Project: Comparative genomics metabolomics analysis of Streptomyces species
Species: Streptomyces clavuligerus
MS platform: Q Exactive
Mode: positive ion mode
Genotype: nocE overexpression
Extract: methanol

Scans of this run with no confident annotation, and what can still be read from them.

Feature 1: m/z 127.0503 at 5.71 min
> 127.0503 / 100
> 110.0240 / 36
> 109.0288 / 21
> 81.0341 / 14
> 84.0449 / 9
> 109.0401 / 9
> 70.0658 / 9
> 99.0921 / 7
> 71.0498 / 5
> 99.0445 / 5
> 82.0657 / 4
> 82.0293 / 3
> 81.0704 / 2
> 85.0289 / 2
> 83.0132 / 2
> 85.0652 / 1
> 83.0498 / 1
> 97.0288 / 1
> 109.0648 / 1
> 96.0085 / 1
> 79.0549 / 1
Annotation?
[M+H]+ of C5H6N2O2; best candidate, uncertain: Thymine, Cc1cnc(O)nc1O.

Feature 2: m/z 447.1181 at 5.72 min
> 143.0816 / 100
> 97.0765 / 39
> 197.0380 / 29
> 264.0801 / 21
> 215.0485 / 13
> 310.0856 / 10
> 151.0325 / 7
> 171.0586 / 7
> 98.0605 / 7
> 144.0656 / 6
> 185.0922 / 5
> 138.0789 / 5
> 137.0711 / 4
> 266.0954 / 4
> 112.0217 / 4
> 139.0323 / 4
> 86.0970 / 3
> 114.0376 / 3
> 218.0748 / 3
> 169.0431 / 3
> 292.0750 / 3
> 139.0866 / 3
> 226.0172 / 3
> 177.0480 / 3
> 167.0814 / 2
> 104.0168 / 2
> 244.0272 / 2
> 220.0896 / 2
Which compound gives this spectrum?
[M+H]+ of C16H22N4O9S; best candidate, uncertain: Cephamycin C, COC1(NC(=O)CCCC(N)C(=O)O)C(=O)N2C(C(=O)O)=C(COC(N)=O)CSC21.
Peaks:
- 310.0856 = C13H16N3O4S+
- 266.0954 = C12H16N3O2S+
- 264.0801 = C12H14N3O2S+
- 185.0922 = C8H13N2O3+
- 171.0586 = C7H11N2OS+
- 151.0325 = C7H7N2S+
- 144.0656 = C6H10NO3+
- 143.0816 = C6H11N2O2+
- 137.0711 = C7H9N2O+
- 98.0605 = C5H8NO+
- 97.0765 = C5H9N2+
Candidates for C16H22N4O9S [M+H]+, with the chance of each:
- Cephamycin C, COC1(NC(=O)CCCC(N)C(=O)O)C(=O)N2C(C(=O)O)=C(COC(N)=O)CSC21, p=0.69
- something else, p=0.31

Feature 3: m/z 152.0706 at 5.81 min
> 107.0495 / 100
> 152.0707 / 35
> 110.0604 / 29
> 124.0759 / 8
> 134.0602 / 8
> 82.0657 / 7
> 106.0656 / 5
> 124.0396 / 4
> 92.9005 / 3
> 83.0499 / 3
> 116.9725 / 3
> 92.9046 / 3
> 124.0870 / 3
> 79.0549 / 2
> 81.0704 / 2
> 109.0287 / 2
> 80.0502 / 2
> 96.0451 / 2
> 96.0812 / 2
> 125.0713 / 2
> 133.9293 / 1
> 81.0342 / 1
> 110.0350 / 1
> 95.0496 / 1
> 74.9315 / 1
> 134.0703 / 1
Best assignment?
[M+H]+ of C8H9NO2; best candidate, uncertain: 4-Hydroxyphenylacetamide, NC(=O)Cc1ccc(O)cc1.
Peaks:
- 152.0707 = C8H10NO2+ (precursor)
- 134.0602 = C8H8NO+ (loss of H2O)
- 124.0759 = C7H10NO+ (loss of CO)
- 124.0396 = C6H6NO2+ (loss of C2H4)
- 110.0604 = C6H8NO+ (loss of C2H2O)
- 107.0495 = C7H7O+ (loss of CH3NO)
- 106.0656 = C7H8N+ (loss of CH2O2)
- 82.0657 = C5H8N+ (loss of C3H2O2)
Candidates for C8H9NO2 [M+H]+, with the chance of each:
- 4-Hydroxyphenylacetamide, NC(=O)Cc1ccc(O)cc1, p=0.64
- Acetaminophen, CC(=O)Nc1ccc(O)cc1, p=0.08
- something else, p=0.28

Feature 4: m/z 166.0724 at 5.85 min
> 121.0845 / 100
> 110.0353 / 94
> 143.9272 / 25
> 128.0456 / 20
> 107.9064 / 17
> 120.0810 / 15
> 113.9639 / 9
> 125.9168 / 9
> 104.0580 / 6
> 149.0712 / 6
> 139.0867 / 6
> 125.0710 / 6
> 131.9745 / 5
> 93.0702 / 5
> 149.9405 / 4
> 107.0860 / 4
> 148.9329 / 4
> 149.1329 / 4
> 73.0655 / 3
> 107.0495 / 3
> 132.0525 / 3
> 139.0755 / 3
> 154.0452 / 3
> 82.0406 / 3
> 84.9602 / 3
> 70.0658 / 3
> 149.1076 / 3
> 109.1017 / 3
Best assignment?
Best ion formula, uncertain: C6H8N5O+. This spectrum alone may not be enough to confirm it. Some main peaks are unassigned, so the spectrum may be mixed.

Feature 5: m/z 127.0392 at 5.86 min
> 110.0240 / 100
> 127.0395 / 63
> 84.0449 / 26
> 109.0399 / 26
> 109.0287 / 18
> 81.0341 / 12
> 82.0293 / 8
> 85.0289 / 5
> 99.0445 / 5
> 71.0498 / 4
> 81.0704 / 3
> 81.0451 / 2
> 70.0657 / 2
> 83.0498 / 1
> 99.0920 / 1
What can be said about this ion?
Ion formula C6H7O3+; adduct and structure open.

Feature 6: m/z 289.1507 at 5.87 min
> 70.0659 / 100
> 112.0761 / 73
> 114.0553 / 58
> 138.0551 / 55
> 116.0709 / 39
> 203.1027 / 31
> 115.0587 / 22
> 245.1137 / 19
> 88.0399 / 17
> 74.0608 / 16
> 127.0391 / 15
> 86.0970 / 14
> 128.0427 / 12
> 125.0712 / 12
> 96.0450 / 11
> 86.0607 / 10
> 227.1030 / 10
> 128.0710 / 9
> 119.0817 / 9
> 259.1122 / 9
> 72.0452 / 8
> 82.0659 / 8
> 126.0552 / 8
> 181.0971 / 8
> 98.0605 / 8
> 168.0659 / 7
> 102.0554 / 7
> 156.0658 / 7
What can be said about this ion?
Ion formula C11H21N4O5+; adduct and structure open. This scan alone may not settle the call.
Peaks:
- 245.1137 = C10H17N2O5+ (loss of CH4N2)
- 227.1030 = C10H15N2O4+ (loss of CH6N2O)
- 203.1027 = C8H15N2O4+ (loss of C3H6N2O)
- 181.0971 = C9H13N2O2+
- 168.0659 = C8H10NO3+
- 156.0658 = C7H10NO3+
- 138.0551 = C7H8NO2+
- 128.0710 = C6H10NO2+
- 127.0391 = C6H7O3+
- 126.0552 = C6H8NO2+
- 125.0712 = C6H9N2O+
- 119.0817 = C4H11N2O2+
- 116.0709 = C5H10NO2+
- 114.0553 = C5H8NO2+
- 112.0761 = C6H10NO+
- 102.0554 = C4H8NO2+
- 98.0605 = C5H8NO+
- 96.0450 = C5H6NO+
- 88.0399 = C3H6NO2+
- 86.0970 = C5H12N+
- 86.0607 = C4H8NO+
- 82.0659 = C5H8N+
- 74.0608 = C3H8NO+
- 72.0452 = C3H6NO+
- 70.0659 = C4H8N+

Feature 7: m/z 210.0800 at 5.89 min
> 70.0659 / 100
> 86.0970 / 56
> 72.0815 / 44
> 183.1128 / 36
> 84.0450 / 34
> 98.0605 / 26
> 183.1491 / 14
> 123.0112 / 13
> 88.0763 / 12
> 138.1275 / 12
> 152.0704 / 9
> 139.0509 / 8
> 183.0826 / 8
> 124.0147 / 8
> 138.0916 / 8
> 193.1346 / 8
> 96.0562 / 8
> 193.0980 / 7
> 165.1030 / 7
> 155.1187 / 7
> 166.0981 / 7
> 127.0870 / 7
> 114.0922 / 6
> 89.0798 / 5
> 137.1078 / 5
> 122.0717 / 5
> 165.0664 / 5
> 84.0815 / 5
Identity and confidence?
[M+H]+ of C7H15NO4S; a weak lead is 3[N-Morpholino]propane sulfonic acid, O=S(=O)(O)CCCN1CCOCC1 or something close to it. This scan alone may not settle the call.
Peaks:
- 123.0112 = C3H7O3S+ (loss of C4H9NO)
- 114.0922 = C6H12NO+ (loss of CH4O3S)
- 98.0605 = C5H8NO+
- 88.0763 = C4H10NO+
- 86.0970 = C5H12N+
- 84.0815 = C5H10N+
- 84.0450 = C4H6NO+
- 72.0815 = C4H10N+
- 70.0659 = C4H8N+
Candidates, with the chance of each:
- 3[N-Morpholino]propane sulfonic acid, O=S(=O)(O)CCCN1CCOCC1 as [M+H]+, p=0.26
- 3-[bis(2-hydroxyethyl)amino]propane-1-sulfonic acid, O=S(=O)(O)CCCN(CCO)CCO as [M+H-H2O]+, p=0.04
- something else, p=0.70

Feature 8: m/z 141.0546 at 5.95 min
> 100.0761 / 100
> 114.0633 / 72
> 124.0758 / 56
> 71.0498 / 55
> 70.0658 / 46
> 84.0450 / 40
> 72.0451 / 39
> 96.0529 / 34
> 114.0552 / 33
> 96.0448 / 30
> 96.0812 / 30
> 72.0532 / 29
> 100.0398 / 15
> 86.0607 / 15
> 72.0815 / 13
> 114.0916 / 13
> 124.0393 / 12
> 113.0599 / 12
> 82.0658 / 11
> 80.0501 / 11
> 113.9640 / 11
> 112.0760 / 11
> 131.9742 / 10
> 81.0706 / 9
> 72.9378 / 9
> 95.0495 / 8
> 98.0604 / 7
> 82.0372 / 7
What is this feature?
Mass differences fit CO to 113.0599. Low-mass fragments fit 113.0599 C6H9O2+, 100.0398 C4H6NO2+, 96.0448 C5H6NO+, 95.0495 C6H7O+, 84.0450 C4H6NO+, 80.0501 C5H6N+. Often a marker: 84.0450 (glutamate or glutamine fragment); isomers are possible. No confident formula. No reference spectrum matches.

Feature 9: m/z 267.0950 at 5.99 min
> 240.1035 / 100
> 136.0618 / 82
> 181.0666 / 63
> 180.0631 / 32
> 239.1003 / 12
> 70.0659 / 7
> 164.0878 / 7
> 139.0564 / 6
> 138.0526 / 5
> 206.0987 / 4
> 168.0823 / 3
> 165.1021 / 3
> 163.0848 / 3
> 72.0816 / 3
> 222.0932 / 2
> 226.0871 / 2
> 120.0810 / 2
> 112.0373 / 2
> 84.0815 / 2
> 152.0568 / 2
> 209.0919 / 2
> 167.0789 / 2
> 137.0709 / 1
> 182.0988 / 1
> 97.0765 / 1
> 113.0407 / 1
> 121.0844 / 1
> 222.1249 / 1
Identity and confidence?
Ion formula C10H16N2NaO5+; adduct and structure open. Another ion of the same compound would help confirm this. Some main peaks are unassigned, so the spectrum may be mixed.

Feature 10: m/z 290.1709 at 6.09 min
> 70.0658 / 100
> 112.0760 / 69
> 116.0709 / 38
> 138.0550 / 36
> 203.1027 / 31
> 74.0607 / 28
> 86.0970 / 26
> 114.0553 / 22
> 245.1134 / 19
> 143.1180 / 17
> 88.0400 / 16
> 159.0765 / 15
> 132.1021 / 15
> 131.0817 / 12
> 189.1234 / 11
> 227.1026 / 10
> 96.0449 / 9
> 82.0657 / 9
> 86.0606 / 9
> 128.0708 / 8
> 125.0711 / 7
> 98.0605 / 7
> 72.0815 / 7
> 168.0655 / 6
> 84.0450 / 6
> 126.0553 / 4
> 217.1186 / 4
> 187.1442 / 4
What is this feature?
Best ion formula, uncertain: C12H24N3O5+.
Peaks:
- 245.1134 = C10H17N2O5+ (loss of C2H7N)
- 227.1026 = C10H15N2O4+ (loss of C2H9NO)
- 217.1186 = C9H17N2O4+ (loss of C3H7NO)
- 203.1027 = C8H15N2O4+ (loss of C4H9NO)
- 189.1234 = C8H17N2O3+
- 187.1442 = C9H19N2O2+
- 159.0765 = C6H11N2O3+
- 143.1180 = C7H15N2O+
- 138.0550 = C7H8NO2+
- 132.1021 = C6H14NO2+
- 131.0817 = C5H11N2O2+
- 128.0708 = C6H10NO2+
- 126.0553 = C6H8NO2+
- 125.0711 = C6H9N2O+
- 116.0709 = C5H10NO2+
- 114.0553 = C5H8NO2+
- 112.0760 = C6H10NO+
- 98.0605 = C5H8NO+
- 96.0449 = C5H6NO+
- 88.0400 = C3H6NO2+
- 86.0970 = C5H12N+
- 86.0606 = C4H8NO+
- 84.0450 = C4H6NO+
- 82.0657 = C5H8N+
- 74.0607 = C3H8NO+
- 72.0815 = C4H10N+
- 70.0658 = C4H8N+

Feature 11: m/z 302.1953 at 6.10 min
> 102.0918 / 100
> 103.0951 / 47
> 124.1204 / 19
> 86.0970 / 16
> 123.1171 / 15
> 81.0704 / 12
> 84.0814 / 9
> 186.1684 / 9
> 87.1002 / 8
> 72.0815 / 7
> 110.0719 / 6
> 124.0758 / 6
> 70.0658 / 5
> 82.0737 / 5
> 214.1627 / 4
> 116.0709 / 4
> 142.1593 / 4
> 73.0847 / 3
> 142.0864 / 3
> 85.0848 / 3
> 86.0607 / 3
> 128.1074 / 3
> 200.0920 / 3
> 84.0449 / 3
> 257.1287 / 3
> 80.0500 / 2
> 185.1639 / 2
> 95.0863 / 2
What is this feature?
[M+H]+ of C15H27NO5; best candidate, uncertain: CC1(C)CC(OC(=O)CCC(=O)O)CC(C)(C)N1CCO.
Peaks:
- 124.0758 = C7H10NO+
- 123.1171 = C9H15+
- 116.0709 = C5H10NO2+
- 102.0918 = C5H12NO+
- 86.0970 = C5H12N+
- 84.0814 = C5H10N+
- 81.0704 = C6H9+
- 72.0815 = C4H10N+
- 70.0658 = C4H8N+
Candidates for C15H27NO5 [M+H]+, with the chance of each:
- CC1(C)CC(OC(=O)CCC(=O)O)CC(C)(C)N1CCO, p=0.59
- CC1(C)CC(O)CC(C)(C)N1CCOC(=O)CCC(=O)O, p=0.05
- CCON1C(C)(C)CC(OC(=O)CCC(=O)O)CC1(C)C, p=0.04
- CC(O)N1C(C)(C)CC(OC(=O)CCC(=O)O)CC1(C)C, p=0.03
- something else, p=0.29

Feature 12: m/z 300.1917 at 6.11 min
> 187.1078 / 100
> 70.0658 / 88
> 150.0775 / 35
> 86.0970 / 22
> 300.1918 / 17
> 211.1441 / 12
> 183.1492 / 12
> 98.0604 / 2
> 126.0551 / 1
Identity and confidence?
Likely formula C14H25N3O4 ([M+H]+, ion C14H26N3O4+).
Peaks:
- 300.1918 = C14H26N3O4+ (precursor)
- 211.1441 = C11H19N2O2+ (loss of C3H7NO2)
- 187.1078 = C8H15N2O3+
- 183.1492 = C10H19N2O+
- 86.0970 = C5H12N+
- 70.0658 = C4H8N+
Candidates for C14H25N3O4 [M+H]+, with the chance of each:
- Ile-Pro-Ala, CCC(C)C(N)C(=O)N1CCCC1C(=O)NC(C)C(=O)O, p=0.16
- Leu-Pro-Ala, CC(C)CC(N)C(=O)N1CCCC1C(=O)NC(C)C(=O)O, p=0.11
- something else, p=0.73

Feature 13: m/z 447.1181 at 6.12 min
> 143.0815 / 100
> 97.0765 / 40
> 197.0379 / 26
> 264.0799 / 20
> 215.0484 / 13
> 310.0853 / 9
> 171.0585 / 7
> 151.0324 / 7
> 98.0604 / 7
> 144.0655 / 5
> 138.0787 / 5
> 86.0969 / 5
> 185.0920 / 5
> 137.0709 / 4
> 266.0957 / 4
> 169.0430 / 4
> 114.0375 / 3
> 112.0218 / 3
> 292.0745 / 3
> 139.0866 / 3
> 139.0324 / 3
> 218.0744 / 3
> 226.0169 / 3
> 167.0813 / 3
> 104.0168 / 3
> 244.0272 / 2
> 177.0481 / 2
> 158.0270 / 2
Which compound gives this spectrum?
[M+H]+ of C16H22N4O9S; best candidate, uncertain: Cephamycin C, COC1(NC(=O)CCCC(N)C(=O)O)C(=O)N2C(C(=O)O)=C(COC(N)=O)CSC21.
Peaks:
- 310.0853 = C13H16N3O4S+
- 264.0799 = C12H14N3O2S+
- 215.0484 = C8H11N2O3S+
- 185.0920 = C8H13N2O3+
- 171.0585 = C7H11N2OS+
- 151.0324 = C7H7N2S+
- 144.0655 = C6H10NO3+
- 143.0815 = C6H11N2O2+
- 137.0709 = C7H9N2O+
- 98.0604 = C5H8NO+
- 97.0765 = C5H9N2+
- 86.0969 = C5H12N+
Candidates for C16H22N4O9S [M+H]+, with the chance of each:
- Cephamycin C, COC1(NC(=O)CCCC(N)C(=O)O)C(=O)N2C(C(=O)O)=C(COC(N)=O)CSC21, p=0.69
- something else, p=0.31

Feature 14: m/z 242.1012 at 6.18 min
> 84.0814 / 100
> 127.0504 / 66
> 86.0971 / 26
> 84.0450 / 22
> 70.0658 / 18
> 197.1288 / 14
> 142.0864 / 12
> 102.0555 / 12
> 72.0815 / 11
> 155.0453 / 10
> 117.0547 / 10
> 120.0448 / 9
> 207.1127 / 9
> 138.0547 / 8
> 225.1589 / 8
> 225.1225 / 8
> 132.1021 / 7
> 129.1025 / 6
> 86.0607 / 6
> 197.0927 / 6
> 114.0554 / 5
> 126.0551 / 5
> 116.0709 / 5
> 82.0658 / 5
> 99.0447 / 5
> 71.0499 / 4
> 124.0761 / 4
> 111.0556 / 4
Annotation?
Low-mass fragments fit 142.0864 C7H12NO2+, 138.0547 C7H8NO2+, 132.1021 C6H14NO2+, 126.0551 C6H8NO2+, 117.0547 C5H9O3+, 116.0709 C5H10NO2+, 114.0554 C5H8NO2+, 102.0555 C4H8NO2+, 84.0814 C5H10N+, 84.0450 C4H6NO+. Often a marker: 84.0814 (lysine or pipecolate immonium), 84.0450 (glutamate or glutamine fragment); isomers are possible. No confident formula. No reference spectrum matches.

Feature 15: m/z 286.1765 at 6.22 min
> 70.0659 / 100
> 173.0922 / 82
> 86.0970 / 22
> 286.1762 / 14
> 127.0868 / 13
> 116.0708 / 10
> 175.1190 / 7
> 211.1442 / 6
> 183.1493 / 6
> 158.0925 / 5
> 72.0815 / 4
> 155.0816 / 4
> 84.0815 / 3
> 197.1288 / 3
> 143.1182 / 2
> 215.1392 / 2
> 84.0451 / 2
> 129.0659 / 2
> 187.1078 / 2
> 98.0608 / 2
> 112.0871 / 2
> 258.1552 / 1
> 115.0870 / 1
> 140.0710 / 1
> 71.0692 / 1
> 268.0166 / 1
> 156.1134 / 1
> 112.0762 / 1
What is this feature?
[M+H]+ of C13H23N3O4; a weak lead is Ile-Pro-Gly, CCC(C)C(N)C(=O)N1CCCC1C(=O)NCC(=O)O or something close to it.
Peaks:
- 286.1762 = C13H24N3O4+ (precursor)
- 211.1442 = C11H19N2O2+ (loss of C2H5NO2)
- 183.1493 = C10H19N2O+
- 173.0922 = C7H13N2O3+
- 158.0925 = C6H12N3O2+
- 155.0816 = C7H11N2O2+
- 127.0868 = C6H11N2O+
- 116.0708 = C5H10NO2+
- 86.0970 = C5H12N+
- 72.0815 = C4H10N+
- 70.0659 = C4H8N+
Candidates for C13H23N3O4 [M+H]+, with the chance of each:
- Leu-Pro-Gly, CC(C)CC(N)C(=O)N1CCCC1C(=O)NCC(=O)O, p=0.30
- Ile-Pro-Gly, CCC(C)C(N)C(=O)N1CCCC1C(=O)NCC(=O)O, p=0.10
- something else, p=0.60
